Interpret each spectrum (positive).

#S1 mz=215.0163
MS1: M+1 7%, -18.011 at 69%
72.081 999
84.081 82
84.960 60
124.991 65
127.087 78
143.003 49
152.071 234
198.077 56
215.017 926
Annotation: Composition C6H8NaO7+; not identified further. This ion alone may not settle the call. Some main peaks are unassigned, so the spectrum may be mixed. RT = 1.5 min CE 32.

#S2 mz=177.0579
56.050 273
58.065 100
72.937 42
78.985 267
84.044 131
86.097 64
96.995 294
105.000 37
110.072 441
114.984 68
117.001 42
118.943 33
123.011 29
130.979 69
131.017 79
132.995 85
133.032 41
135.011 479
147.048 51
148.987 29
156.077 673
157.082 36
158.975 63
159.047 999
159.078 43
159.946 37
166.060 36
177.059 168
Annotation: Mass differences fit H2O to 159.047, C3H6 to 135.011. Ion formula probably C7H13O3S+. This scan alone may not settle the call. Estimated probability 0.82. The spectrum may be mixed. RT = 1.5 min CE 32.

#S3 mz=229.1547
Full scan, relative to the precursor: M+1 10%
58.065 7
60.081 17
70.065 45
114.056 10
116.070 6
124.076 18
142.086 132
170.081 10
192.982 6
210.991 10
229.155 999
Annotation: [M]+ of C11H21N2O3, probably Tmap, CC(C(=O)N1CCCC1C(=O)[O-])[N+](C)(C)C. Estimated probability 0.70. RT = 1.5 min CE 32.
Chance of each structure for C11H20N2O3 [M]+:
- Tmap, CC(C(=O)N1CCCC1C(=O)[O-])[N+](C)(C)C: 0.70
- other: 0.30

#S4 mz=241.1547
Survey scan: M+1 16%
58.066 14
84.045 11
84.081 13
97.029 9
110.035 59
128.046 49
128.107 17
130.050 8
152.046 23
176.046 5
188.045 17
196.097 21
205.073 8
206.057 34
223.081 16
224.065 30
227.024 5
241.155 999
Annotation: Mass differences fit C2H7N to 196.097. Ion formula probably C12H21N2O3+. This scan alone may not settle the call. RT = 1.5 min CE 32.

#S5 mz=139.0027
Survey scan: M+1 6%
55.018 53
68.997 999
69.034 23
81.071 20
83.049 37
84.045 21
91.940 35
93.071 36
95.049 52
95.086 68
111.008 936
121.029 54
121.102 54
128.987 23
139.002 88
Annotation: Mass differences fit CO to 111.008. Composition C6H3O4+; not identified further. This scan alone may not settle the call. Estimated probability 0.92. RT = 1.5 min CE 32.

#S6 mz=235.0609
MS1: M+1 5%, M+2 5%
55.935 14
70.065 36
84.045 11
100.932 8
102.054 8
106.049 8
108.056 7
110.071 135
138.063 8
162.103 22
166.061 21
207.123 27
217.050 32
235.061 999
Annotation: Mass differences fit H2O to 217.050. By mass alone: 110.071 C5H8N3+, 70.065 C4H8N+. Formula: undetermined. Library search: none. RT = 1.5 min CE 32.

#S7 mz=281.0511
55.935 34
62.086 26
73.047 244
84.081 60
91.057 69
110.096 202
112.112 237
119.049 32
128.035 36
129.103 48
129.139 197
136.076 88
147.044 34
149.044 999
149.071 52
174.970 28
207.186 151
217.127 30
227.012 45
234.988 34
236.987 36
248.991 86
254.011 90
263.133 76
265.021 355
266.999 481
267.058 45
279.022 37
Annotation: Reads as siloxane background ion. Estimated probability 0.95. The spectrum may be mixed. RT = 1.5 min CE 32.

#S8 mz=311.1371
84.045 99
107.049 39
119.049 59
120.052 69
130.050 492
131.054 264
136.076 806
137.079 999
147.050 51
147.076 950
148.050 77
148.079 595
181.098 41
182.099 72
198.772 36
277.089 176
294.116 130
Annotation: By mass alone: 147.076 C5H11N2O3+, 136.076 C8H10NO+, 130.050 C5H8NO3+, 84.045 C4H6NO+. Formula: undetermined. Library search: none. The spectrum may be mixed. RT = 1.5 min CE 32.

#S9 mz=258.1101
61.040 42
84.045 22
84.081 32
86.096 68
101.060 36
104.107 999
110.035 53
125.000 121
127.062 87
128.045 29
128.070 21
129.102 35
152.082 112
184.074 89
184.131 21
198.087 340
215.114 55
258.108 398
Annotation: By mass alone: 152.082 C7H10N3O+, 110.035 C4H4N3O+, 104.107 C5H14NO+, 86.096 C5H12N+. Formula: undetermined. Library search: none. The spectrum may be mixed. RT = 1.5 min CE 32.

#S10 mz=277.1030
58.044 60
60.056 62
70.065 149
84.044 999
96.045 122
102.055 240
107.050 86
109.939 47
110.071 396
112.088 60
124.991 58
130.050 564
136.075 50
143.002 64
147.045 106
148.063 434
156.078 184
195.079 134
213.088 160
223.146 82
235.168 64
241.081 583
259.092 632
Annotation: Mass differences fit H2O to 259.092, 2 H2O to 241.081. Tentatively Glu-glu, NC(CCC(=O)O)C(=O)NC(CCC(=O)O)C(=O)O or a related isomer (C10H16N2O7, [M+H]+). Estimated probability 0.62. The spectrum may be mixed. RT = 1.5 min CE 32.
Chance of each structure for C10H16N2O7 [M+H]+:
- Glu-glu, NC(CCC(=O)O)C(=O)NC(CCC(=O)O)C(=O)O: 0.62
- .gamma.-Glutamyl-L-glutamic Acid, NC(CCC(=O)NC(CCC(=O)O)C(=O)O)C(=O)O: 0.03
- other: 0.35

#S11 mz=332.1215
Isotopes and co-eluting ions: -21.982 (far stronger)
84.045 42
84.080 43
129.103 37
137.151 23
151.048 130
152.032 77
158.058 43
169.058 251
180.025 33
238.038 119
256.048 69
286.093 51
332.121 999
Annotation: Tentatively tyrosylglutamine, NC(=O)CCC(NC(=O)C(N)Cc1ccc(O)cc1)C(=O)O or a related isomer (C14H19N3O5, [M+Na]+). Estimated probability 0.66. RT = 1.6 min CE 32.
Chance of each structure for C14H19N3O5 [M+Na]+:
- tyrosylglutamine, NC(=O)CCC(NC(=O)C(N)Cc1ccc(O)cc1)C(=O)O: 0.66
- other: 0.34

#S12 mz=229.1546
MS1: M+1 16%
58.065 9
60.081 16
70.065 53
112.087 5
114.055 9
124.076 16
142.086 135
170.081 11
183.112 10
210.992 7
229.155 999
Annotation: [M]+ of C11H21N2O3, probably Tmap, CC(C(=O)N1CCCC1C(=O)[O-])[N+](C)(C)C. Estimated probability 0.70. RT = 1.6 min CE 32.
Chance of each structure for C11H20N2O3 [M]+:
- Tmap, CC(C(=O)N1CCCC1C(=O)[O-])[N+](C)(C)C: 0.70
- other: 0.30

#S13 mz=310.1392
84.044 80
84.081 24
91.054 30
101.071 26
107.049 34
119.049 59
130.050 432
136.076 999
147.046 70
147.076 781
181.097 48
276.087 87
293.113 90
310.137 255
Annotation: [M+H]+ of C14H19N3O5; probably tyrosylglutamine, NC(=O)CCC(NC(=O)C(N)Cc1ccc(O)cc1)C(=O)O or a near isomer. Estimated probability 0.77. RT = 1.6 min CE 32.
Chance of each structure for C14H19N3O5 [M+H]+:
- tyrosylglutamine, NC(=O)CCC(NC(=O)C(N)Cc1ccc(O)cc1)C(=O)O: 0.77
- other: 0.23

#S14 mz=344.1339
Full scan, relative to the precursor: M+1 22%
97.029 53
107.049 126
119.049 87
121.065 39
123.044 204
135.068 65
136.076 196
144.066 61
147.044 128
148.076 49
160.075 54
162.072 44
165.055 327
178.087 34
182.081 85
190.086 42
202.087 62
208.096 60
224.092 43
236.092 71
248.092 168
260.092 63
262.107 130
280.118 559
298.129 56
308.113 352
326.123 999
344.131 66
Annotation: Mass differences fit H2O to 326.123, 2 H2O to 308.113, CH2O2 + H2O to 280.118. [M+H]+ of C15H21NO8; probably N-Fructosyl tyrosine, O=C(O)C(Cc1ccc(O)cc1)NCC1(O)OC(CO)C(O)C1O or a near isomer. Estimated probability 0.81. RT = 1.6 min CE 32.
Chance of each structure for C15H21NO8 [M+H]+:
- N-(1-deoxy-fructopyranos-1-yl)-tyrosine betaine, O=C(O)C(Cc1ccc(O)cc1)NCC1(O)OCC(O)C(O)C1O: 0.18
- N-Fructosyl tyrosine, O=C(O)C(Cc1ccc(O)cc1)NCC1(O)OC(CO)C(O)C1O: 0.17
- O=C(O)C(Cc1ccc(O)cc1)NCC(=O)C(O)C(O)C(O)CO: 0.03
- other: 0.62

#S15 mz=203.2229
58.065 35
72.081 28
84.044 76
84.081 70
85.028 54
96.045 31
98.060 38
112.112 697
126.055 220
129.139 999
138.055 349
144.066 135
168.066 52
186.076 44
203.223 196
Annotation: [M+H]+ of C10H26N4, probably Spermine, NCCCNCCCCNCCCN. Some main peaks are unassigned, so the spectrum may be mixed. RT = 1.6 min CE 32.

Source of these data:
Organism or sample type: Homo sapiens
Instrument: Thermo Q Exactive HF-X Orbitrap
Material: seminal plasma
Clinical group: normal semen quality
Birth outcome: Live birth
This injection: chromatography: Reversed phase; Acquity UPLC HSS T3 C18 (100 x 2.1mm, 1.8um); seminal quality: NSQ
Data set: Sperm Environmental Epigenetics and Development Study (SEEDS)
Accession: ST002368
